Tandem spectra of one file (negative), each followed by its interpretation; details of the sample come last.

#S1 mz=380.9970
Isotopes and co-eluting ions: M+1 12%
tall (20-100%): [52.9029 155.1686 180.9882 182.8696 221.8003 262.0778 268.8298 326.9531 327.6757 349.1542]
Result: Likely inorganic or metal-containing ion. Estimated probability 0.65. Retention 33.0 min. CE 30.

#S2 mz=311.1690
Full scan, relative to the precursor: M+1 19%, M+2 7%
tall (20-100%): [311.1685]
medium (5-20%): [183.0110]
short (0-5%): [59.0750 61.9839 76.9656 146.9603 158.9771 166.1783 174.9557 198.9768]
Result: Ion formula C17H27O3S-; adduct and structure open. This scan alone may not settle the call. Retention 38.0 min. CE 30.

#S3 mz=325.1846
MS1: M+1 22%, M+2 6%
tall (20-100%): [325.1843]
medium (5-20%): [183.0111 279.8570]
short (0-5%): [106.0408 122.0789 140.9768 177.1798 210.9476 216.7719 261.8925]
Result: Best ion formula, uncertain: C18H29O3S-. This spectrum alone may not be enough to confirm it. Retention 41.4 min. CE 30.

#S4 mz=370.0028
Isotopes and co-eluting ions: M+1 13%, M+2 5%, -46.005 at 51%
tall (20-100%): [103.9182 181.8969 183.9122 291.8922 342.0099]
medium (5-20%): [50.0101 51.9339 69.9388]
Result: Likely inorganic or metal-containing ion. Estimated probability 0.80. Retention 42.3 min. CE 30.

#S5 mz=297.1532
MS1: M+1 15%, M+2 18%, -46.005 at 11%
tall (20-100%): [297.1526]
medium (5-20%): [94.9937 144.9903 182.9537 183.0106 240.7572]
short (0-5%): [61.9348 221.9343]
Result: Ion formula C16H25O3S-; adduct and structure open. Retention 43.6 min. CE 30.

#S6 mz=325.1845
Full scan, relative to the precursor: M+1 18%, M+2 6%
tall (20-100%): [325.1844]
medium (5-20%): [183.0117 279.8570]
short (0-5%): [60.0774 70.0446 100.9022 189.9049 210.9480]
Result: C18H29O3S-; most likely C18H30O3S as [M-H]-. No structure assigned. Retention 43.9 min. CE 30.

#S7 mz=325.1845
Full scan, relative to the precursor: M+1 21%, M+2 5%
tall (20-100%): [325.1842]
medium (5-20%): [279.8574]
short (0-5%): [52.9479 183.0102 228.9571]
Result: Best ion formula, uncertain: C18H29O3S-. Retention 44.7 min. CE 30.

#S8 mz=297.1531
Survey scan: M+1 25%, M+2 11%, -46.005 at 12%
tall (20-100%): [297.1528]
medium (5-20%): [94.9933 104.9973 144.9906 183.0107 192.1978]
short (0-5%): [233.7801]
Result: Ion formula C16H25O3S-; adduct and structure open. Retention 45.4 min. CE 30.

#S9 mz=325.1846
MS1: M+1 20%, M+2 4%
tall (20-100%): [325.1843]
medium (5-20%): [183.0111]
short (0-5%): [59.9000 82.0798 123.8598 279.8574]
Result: Best ion formula, uncertain: C18H29O3S-. Retention 47.7 min. CE 30.

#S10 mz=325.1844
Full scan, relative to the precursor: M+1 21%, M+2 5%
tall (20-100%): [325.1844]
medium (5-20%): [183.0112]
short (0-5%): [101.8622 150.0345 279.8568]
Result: Best ion formula, uncertain: C18H29O3S-. Retention 49.8 min. CE 30.

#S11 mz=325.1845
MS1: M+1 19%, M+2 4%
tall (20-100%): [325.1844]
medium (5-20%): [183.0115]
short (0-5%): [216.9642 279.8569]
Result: Best ion formula, uncertain: C18H29O3S-. Retention 50.3 min. CE 30.

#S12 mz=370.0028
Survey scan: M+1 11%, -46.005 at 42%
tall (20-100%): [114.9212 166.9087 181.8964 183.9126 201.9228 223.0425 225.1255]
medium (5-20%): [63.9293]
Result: Likely inorganic or metal-containing ion. Estimated probability 0.80. Retention 51.0 min. CE 30.

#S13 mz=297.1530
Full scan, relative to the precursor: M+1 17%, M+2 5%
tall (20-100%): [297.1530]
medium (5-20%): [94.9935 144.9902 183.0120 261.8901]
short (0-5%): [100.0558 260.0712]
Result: Best ion formula, uncertain: C16H25O3S-. Retention 51.5 min. CE 30.

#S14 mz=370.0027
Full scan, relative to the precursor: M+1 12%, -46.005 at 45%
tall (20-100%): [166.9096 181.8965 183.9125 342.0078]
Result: Likely inorganic or metal-containing ion. Estimated probability 0.80. Retention 52.3 min. CE 30.

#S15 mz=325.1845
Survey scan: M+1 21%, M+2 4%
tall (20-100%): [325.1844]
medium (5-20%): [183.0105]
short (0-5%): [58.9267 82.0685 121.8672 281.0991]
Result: Best ion formula, uncertain: C18H29O3S-. Retention 52.8 min. CE 30.

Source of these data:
Species named by the depositors: Reticulitermes speratus
Acquired on: Q Exactive
Sample metadata: tissue: King food; isolate: KF_MT552; organism: Reticulitermes speratus
Repository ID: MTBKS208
